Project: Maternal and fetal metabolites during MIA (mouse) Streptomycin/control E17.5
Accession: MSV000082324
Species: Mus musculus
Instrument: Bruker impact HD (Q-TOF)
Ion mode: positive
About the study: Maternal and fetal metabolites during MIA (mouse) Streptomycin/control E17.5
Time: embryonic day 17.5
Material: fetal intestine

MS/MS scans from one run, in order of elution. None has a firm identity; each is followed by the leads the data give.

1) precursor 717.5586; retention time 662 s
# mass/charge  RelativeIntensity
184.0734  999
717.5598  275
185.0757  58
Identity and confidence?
Ion formula probably C39H78N2O7P+.
Peaks: m/z 717.5598 C39H78N2O7P+ (precursor) | m/z 184.0734 C5H15NO4P+

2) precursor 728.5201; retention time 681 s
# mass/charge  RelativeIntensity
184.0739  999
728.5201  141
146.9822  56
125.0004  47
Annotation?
Ion formula probably C38H76NNaO8P+. Class: Glycerophospholipids.
Peaks: m/z 728.5201 C38H76NNaO8P+ (precursor) | m/z 146.9822 C2H5NaO4P+

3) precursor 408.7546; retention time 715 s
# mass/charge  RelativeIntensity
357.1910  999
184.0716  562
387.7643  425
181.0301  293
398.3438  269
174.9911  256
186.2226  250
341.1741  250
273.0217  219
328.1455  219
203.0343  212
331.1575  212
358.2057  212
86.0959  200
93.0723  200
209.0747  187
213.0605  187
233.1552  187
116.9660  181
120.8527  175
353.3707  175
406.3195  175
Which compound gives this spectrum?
Small ions: 86.0959 C5H12N+.
